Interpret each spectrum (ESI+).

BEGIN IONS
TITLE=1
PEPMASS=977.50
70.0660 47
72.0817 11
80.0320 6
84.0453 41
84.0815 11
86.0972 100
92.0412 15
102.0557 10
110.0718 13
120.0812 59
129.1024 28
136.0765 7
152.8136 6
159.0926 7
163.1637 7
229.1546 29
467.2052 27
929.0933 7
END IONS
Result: Low-mass fragments fit 159.0926 C10H11N2+, 136.0765 C8H10NO+, 102.0557 C4H8NO2+, 86.0972 C5H12N+, 84.0815 C5H10N+, 84.0453 C4H6NO+, 72.0817 C4H10N+, 70.0660 C4H8N+. Often a marker: 86.0972 (leucine or isoleucine immonium), 84.0453 (glutamate or glutamine fragment), 70.0660 (proline immonium); isomers are possible. Observed at 24.7 min.

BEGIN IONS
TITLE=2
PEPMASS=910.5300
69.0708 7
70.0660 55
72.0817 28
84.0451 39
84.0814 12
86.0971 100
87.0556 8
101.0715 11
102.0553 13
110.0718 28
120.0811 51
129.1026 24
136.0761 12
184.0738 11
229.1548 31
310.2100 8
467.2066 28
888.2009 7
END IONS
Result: Low-mass fragments fit 136.0761 C8H10NO+, 102.0553 C4H8NO2+, 101.0715 C4H9N2O+, 87.0556 C3H7N2O+, 86.0971 C5H12N+, 84.0814 C5H10N+, 84.0451 C4H6NO+, 72.0817 C4H10N+, 70.0660 C4H8N+, 69.0708 C5H9+. Often a marker: 84.0451 (glutamate or glutamine fragment), 70.0660 (proline immonium); isomers are possible. Observed at 24.7 min.

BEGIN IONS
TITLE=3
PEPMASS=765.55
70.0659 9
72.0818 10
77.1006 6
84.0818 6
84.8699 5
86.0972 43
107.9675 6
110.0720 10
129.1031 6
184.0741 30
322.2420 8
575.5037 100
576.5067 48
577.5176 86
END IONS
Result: Low-mass fragments fit 86.0972 C5H12N+, 70.0659 C4H8N+. Observed at 24.8 min.

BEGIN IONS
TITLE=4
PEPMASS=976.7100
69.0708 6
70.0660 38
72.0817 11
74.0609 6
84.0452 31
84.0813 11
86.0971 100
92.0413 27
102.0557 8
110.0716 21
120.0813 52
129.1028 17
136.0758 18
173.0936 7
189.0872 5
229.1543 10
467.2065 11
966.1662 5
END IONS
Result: Low-mass fragments fit 110.0716 C5H8N3+, 102.0557 C4H8NO2+, 86.0971 C5H12N+, 84.0813 C5H10N+, 84.0452 C4H6NO+, 74.0609 C3H8NO+, 72.0817 C4H10N+, 70.0660 C4H8N+, 69.0708 C5H9+. Often a marker: 110.0716 (histidine immonium), 86.0971 (leucine or isoleucine immonium), 84.0452 (glutamate or glutamine fragment); isomers are possible. Observed at 24.7 min.

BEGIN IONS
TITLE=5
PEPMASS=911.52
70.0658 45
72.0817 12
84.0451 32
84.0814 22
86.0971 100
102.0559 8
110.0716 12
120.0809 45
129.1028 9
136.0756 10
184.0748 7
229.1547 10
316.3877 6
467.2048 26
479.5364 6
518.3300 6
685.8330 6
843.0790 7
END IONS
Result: Low-mass fragments fit 110.0716 C5H8N3+, 102.0559 C4H8NO2+, 86.0971 C5H12N+, 84.0814 C5H10N+, 84.0451 C4H6NO+, 72.0817 C4H10N+, 70.0658 C4H8N+. Often a marker: 84.0814 (lysine or pipecolate immonium), 84.0451 (glutamate or glutamine fragment), 70.0658 (proline immonium); isomers are possible. Observed at 24.8 min.

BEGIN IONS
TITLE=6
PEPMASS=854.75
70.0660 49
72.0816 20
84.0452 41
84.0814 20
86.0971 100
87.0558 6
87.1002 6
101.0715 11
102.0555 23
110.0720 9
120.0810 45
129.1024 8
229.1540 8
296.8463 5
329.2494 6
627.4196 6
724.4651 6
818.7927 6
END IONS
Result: Low-mass fragments fit 102.0555 C4H8NO2+, 101.0715 C4H9N2O+, 87.0558 C3H7N2O+, 86.0971 C5H12N+, 84.0814 C5H10N+, 84.0452 C4H6NO+, 72.0816 C4H10N+, 70.0660 C4H8N+. Often a marker: 86.0971 (leucine or isoleucine immonium), 84.0814 (lysine or pipecolate immonium), 84.0452 (glutamate or glutamine fragment); isomers are possible. Observed at 24.7 min.

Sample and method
Sample origin: Nostoc punctiforme
Mass spectrometer: Q Exactive
Preparation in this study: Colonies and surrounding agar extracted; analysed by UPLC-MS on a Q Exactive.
Sample: genotype: pks2 knockout; strain: ATCC 29133 (PCC 73102)
Title: Nostoc punctiforme ATCC 29133
